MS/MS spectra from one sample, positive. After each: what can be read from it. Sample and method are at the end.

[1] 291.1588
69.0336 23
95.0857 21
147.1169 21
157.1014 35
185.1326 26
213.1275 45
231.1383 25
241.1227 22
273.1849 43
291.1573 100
Neutral losses: C2H4O2 to 231.1383. By mass alone: 157.1014 C12H13+, 147.1169 C11H15+, 95.0857 C7H11+, 69.0336 C4H5O+. Formula: undetermined. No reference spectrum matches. Observed at 1083 s.

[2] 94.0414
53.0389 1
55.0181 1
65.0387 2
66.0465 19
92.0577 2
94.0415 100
Neutral losses: CO to 66.0465. By mass alone: 65.0387 C5H5+, 53.0389 C4H5+. Formula: undetermined. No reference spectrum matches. Observed at 1078 s.

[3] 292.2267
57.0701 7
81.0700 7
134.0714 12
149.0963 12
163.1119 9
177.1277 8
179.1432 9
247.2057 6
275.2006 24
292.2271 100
Ion formula probably C18H30NO2+. Confidence 0.79. Observed at 1078 s.
Peaks:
  57.0701 = C4H9+
  81.0700 = C6H9+
  149.0963 = C10H13O+ (loss of C8H17NO)
  163.1119 = C11H15O+ (loss of C7H15NO)
  177.1277 = C12H17O+ (loss of C6H13NO)
  179.1432 = C12H19O+ (loss of C6H11NO)
  247.2057 = C17H27O+ (loss of CH3NO)
  275.2006 = C18H27O2+ (loss of NH3)
  292.2271 = precursor

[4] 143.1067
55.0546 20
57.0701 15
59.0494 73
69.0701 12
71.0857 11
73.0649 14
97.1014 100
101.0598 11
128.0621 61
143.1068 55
C8H15O2+; most likely C8H14O2 as [M+H]+. No structure assigned. Confidence 0.77. Observed at 1075 s.
Peaks:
  55.0546 = C4H7+ (loss of C4H8O2)
  57.0701 = C4H9+ (loss of C4H6O2)
  59.0494 = C3H7O+ (loss of C5H8O)
  69.0701 = C5H9+ (loss of C3H6O2)
  71.0857 = C5H11+ (loss of C3H4O2)
  73.0649 = C4H9O+ (loss of C4H6O)
  97.1014 = C7H13+ (loss of CH2O2)
  101.0598 = C5H9O2+ (loss of C3H6)
  143.1068 = precursor

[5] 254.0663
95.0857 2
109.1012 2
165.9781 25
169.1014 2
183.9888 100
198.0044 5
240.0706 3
Formula candidates: C11H12NO6+, score 0.72; C12H16NOS2+, score 0.18; C9H12ClF3N3+, score 0.10. The first would be C11H11NO6 as [M+H]+. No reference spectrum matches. Observed at 1076 s.

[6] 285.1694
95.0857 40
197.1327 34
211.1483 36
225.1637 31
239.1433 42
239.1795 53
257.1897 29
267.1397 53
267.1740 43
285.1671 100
Ion formula probably C15H25O5+. The call may need more than this one scan. Confidence 0.68. Observed at 1077 s.
Peaks:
  95.0857 = C7H11+ (loss of C8H14O5)
  285.1671 = precursor

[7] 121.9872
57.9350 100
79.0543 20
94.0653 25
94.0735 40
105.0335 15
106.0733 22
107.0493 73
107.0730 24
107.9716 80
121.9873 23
Likely inorganic or metal-containing ion. This scan alone may not settle the call. Confidence 0.78. Observed at 1077 s.

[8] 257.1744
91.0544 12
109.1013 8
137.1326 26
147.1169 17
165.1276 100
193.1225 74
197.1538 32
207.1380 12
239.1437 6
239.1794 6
C14H25O4+; most likely C14H24O4 as [M+H]+. No structure assigned. Confidence 0.88. Observed at 1068 s.
Peaks:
  91.0544 = C7H7+ (loss of C7H18O4)
  109.1013 = C8H13+ (loss of C6H12O4)
  137.1326 = C10H17+ (loss of C4H8O4)
  147.1169 = C11H15+ (loss of C3H10O4)
  165.1276 = C11H17O+ (loss of C3H8O3)
  193.1225 = C12H17O2+ (loss of C2H8O2)
  197.1538 = C12H21O2+ (loss of C2H4O2)
  207.1380 = C13H19O2+ (loss of CH6O2)

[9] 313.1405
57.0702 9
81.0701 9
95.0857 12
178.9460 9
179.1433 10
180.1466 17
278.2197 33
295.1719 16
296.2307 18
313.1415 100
Composition C17H22NaO4+; not identified further. Another ion of the same compound would help confirm this. Observed at 1083 s.

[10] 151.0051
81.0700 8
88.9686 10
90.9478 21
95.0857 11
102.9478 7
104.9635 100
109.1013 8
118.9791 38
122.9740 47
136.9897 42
Likely inorganic or metal-containing ion. Confidence 0.80. Observed at 1072 s.

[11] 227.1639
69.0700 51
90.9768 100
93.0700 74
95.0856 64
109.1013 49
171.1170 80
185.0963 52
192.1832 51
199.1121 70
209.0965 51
Composition C13H23O3+; not identified further. Observed at 1069 s.

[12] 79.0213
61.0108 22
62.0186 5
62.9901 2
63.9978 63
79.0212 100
[M+H]+ of C2H6OS: Dimethyl sulfoxide, C[S+](C)[O-]. Confidence 0.90. Observed at 1071 s.
Candidates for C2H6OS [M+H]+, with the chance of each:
  Dimethyl sulfoxide, C[S+](C)[O-]: 90%
  none of these: 10%
Peaks:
  61.0108 = C2H5S+ (loss of H2O)
  79.0212 = precursor

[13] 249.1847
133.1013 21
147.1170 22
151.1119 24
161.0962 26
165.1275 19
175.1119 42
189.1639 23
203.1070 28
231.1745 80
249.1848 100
C16H25O2+; most likely C16H24O2 as [M+H]+. No structure assigned. Confidence 0.76. Observed at 1074 s.
Peaks:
  133.1013 = C10H13+ (loss of C6H12O2)
  147.1170 = C11H15+ (loss of C5H10O2)
  151.1119 = C10H15O+ (loss of C6H10O)
  161.0962 = C11H13O+ (loss of C5H12O)
  165.1275 = C11H17O+ (loss of C5H8O)
  175.1119 = C12H15O+ (loss of C4H10O)
  189.1639 = C14H21+ (loss of C2H4O2)
  231.1745 = C16H23O+ (loss of H2O)
  249.1848 = precursor

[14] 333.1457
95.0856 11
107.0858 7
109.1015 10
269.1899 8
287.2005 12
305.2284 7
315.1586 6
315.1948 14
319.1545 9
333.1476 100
Ion formula probably C17H26KO4+. Confidence 0.69. Observed at 1081 s.
Peaks:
  95.0856 = C7H11+
  107.0858 = C8H11+
  109.1015 = C8H13+
  333.1476 = precursor

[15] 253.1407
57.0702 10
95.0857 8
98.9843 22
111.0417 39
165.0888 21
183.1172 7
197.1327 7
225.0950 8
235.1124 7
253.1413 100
C12H22NaO4+; most likely C12H22O4 as [M+Na]+. No structure assigned. Confidence 0.75. Observed at 1073 s.
Candidates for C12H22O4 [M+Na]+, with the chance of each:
  3-butanoyloxyoctanoic acid, CCCCCC(CC(=O)O)OC(=O)CCC: 43%
  none of these: 57%
Peaks:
  57.0702 = C4H9+ (loss of C8H13NaO4)
  95.0857 = C7H11+ (loss of C5H11NaO4)
  111.0417 = C4H8NaO2+ (loss of C8H14O2)
  165.0888 = C8H14NaO2+ (loss of C4H8O2)
  253.1413 = precursor

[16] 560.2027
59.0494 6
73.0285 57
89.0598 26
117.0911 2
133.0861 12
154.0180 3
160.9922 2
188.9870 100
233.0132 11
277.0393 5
By mass alone: 133.0861 C6H13O3+, 89.0598 C4H9O2+, 73.0285 C3H5O2+, 59.0494 C3H7O+. Formula candidates: C21H40NO12P2+, score 0.33. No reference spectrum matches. Observed at 1084 s.

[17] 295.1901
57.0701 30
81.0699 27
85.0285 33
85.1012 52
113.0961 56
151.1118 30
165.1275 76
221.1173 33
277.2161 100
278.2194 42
Ion formula probably C17H27O4+. Confidence 0.65. Observed at 1069 s.
Peaks:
  57.0701 = C4H9+
  81.0699 = C6H9+
  85.0285 = C4H5O2+
  85.1012 = C6H13+
  113.0961 = C7H13O+ (loss of C10H14O3)
  151.1118 = C10H15O+ (loss of C7H12O3)
  165.1275 = C11H17O+ (loss of C6H10O3)
  221.1173 = C13H17O3+ (loss of C4H10O)

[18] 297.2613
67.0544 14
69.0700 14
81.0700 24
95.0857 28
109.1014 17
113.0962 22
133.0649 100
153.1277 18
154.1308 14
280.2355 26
Neutral losses: NH3 to 280.2355. By mass alone: 109.1014 C8H13+, 95.0857 C7H11+, 81.0700 C6H9+, 69.0700 C5H9+, 67.0544 C5H7+. Formula: undetermined. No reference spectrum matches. Observed at 1068 s.

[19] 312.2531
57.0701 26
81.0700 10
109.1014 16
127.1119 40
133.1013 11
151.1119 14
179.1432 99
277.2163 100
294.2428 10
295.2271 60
C18H34NO3+; most likely C18H30O3 as [M+NH4]+. No structure assigned. Confidence 0.82. Observed at 1085 s.
Candidates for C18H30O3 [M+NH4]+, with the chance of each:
  7-(5-heptylfuran-2-yl)heptanoic acid, CCCCCCCc1ccc(CCCCCCC(=O)O)o1: 14%
  none of these: 86%
Peaks:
  57.0701 = C4H9+
  81.0700 = C6H9+
  109.1014 = C8H13+
  127.1119 = C8H15O+ (loss of C10H19NO2)
  133.1013 = C10H13+ (loss of C8H21NO3)
  151.1119 = C10H15O+ (loss of C8H19NO2)
  179.1432 = C12H19O+ (loss of C6H15NO2)
  277.2163 = C18H29O2+ (loss of H2O + NH3)
  294.2428 = C18H32NO2+ (loss of H2O)
  295.2271 = C18H31O3+ (loss of NH3)

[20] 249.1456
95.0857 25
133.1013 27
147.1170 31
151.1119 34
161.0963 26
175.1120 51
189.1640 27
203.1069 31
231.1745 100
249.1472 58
Ion formula probably C13H22NaO3+. Another ion of the same compound would help confirm this. Confidence 0.60. Observed at 1073 s.
Peaks:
  95.0857 = C7H11+ (loss of C6H11NaO3)
  133.1013 = C10H13+ (loss of C3H9NaO3)
  147.1170 = C11H15+ (loss of C2H7NaO3)
  151.1119 = C10H15O+ (loss of C3H7NaO2)
  161.0963 = C11H13O+ (loss of C2H9NaO2)
  175.1120 = C12H15O+ (loss of CH7NaO2)
  249.1472 = precursor

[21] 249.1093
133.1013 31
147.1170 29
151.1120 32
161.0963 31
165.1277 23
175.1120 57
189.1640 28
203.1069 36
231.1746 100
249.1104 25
By mass alone: 165.1277 C11H17O+, 151.1120 C10H15O+, 147.1170 C11H15+, 133.1013 C10H13+. Formula: undetermined. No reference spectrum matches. Observed at 1074 s.

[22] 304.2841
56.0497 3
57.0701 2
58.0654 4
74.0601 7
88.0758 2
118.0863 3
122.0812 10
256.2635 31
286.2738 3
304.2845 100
[M+H]+ of C17H37NO3; a weak lead is N,N-bis(2-hydroxyethyl)tridecan-1-amine oxide, CCCCCCCCCCCCC[N+]([O-])(CCO)CCO or something close to it. Likely class: Organonitrogen compounds. Confidence 0.56. Observed at 1078 s.
Candidates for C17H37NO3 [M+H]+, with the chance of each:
  N,N-bis(2-hydroxyethyl)tridecan-1-amine oxide, CCCCCCCCCCCCC[N+]([O-])(CCO)CCO: 56%
  none of these: 44%
Peaks:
  56.0497 = C3H6N+
  57.0701 = C4H9+
  58.0654 = C3H8N+
  74.0601 = C3H8NO+
  88.0758 = C4H10NO+
  118.0863 = C5H12NO2+ (loss of C12H26O)
  122.0812 = C4H12NO3+ (loss of C13H26)
  256.2635 = C16H34NO+ (loss of CH4O2)
  286.2738 = C17H36NO2+ (loss of H2O)
  304.2845 = precursor

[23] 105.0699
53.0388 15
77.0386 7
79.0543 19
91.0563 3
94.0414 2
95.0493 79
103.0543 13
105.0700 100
Composition C8H9+; not identified further. Observed at 1081 s.

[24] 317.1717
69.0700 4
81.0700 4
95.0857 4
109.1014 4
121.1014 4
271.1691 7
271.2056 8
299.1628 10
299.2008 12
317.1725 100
Ion formula probably C17H26NaO4+. Confidence 0.59. Observed at 1070 s.
Peaks:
  69.0700 = C5H9+
  81.0700 = C6H9+
  95.0857 = C7H11+
  109.1014 = C8H13+
  121.1014 = C9H13+ (loss of C8H13NaO4)
  299.1628 = C17H24NaO3+ (loss of H2O)
  317.1725 = precursor

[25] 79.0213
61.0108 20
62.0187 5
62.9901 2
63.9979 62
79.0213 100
[M+H]+ of C2H6OS: Dimethyl sulfoxide, C[S+](C)[O-]. Confidence 0.90. Observed at 1082 s.
Candidates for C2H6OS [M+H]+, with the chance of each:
  Dimethyl sulfoxide, C[S+](C)[O-]: 90%
  none of these: 10%
Peaks:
  61.0108 = C2H5S+ (loss of H2O)
  79.0213 = precursor

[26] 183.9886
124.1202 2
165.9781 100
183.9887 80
C7H6NOS2+; most likely C7H5NOS2 as [M+H]+. No structure assigned. Confidence 0.84. Observed at 1076 s.
Peaks:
  165.9781 = C7H4NS2+ (loss of H2O)
  183.9887 = precursor

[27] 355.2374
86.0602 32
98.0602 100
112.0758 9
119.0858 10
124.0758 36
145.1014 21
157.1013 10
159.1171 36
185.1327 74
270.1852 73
By mass alone: 159.1171 C12H15+, 157.1013 C12H13+, 145.1014 C11H13+, 124.0758 C7H10NO+, 119.0858 C9H11+, 112.0758 C6H10NO+, 98.0602 C5H8NO+, 86.0602 C4H8NO+. Formula candidates: C22H31N2O2+, score 0.35. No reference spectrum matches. Observed at 1072 s.

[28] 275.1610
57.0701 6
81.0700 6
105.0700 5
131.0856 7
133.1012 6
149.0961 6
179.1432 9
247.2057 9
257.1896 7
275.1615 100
Ion formula probably C15H24NaO3+. Another ion of the same compound would help confirm this. Confidence 0.86. Observed at 1081 s.
Peaks:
  57.0701 = C4H9+
  81.0700 = C6H9+ (loss of C9H15NaO3)
  105.0700 = C8H9+ (loss of C7H15NaO3)
  131.0856 = C10H11+ (loss of C5H13NaO3)
  133.1012 = C10H13+ (loss of C5H11NaO3)
  149.0961 = C10H13O+ (loss of C5H11NaO2)
  179.1432 = C12H19O+ (loss of C3H5NaO2)
  275.1615 = precursor

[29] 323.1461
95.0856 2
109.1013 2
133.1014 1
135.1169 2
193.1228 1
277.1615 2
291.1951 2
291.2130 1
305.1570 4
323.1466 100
C15H24NaO6+; most likely C15H24O6 as [M+Na]+. No structure assigned. This scan alone may not settle the call. Confidence 0.72. Observed at 1073 s.
Peaks:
  95.0856 = C7H11+
  109.1013 = C8H13+
  133.1014 = C10H13+ (loss of C5H11NaO6)
  135.1169 = C10H15+ (loss of C5H9NaO6)
  193.1228 = C12H17O2+ (loss of C3H7NaO4)
  323.1466 = precursor

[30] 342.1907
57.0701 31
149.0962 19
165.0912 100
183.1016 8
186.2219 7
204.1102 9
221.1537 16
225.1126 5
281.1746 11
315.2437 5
C17H28NO6+; most likely C17H24O6 as [M+NH4]+. No structure assigned. Confidence 0.84. Observed at 1079 s.
Peaks:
  57.0701 = C4H9+
  149.0962 = C10H13O+ (loss of C7H15NO5)
  165.0912 = C10H13O2+ (loss of C7H15NO4)
  183.1016 = C10H15O3+ (loss of C7H13NO3)
  221.1537 = C14H21O2+ (loss of C3H7NO4)
  225.1126 = C12H17O4+ (loss of C5H11NO2)
  281.1746 = C16H25O4+ (loss of CH3NO2)

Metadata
Mass spectrometer: Q Exactive HF
Preparation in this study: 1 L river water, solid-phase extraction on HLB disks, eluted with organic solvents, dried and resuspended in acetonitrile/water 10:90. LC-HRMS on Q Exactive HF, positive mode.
Method: LC-HRMS Q Exactive HF, positive mode
Material: river surface water
Extract: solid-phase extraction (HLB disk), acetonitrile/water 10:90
Setting: river, Luxembourg monitoring
Data set: Occurrence and Distribution of Pharmaceuticals and their Transformation Products in Luxembourgish Surface
Keywords: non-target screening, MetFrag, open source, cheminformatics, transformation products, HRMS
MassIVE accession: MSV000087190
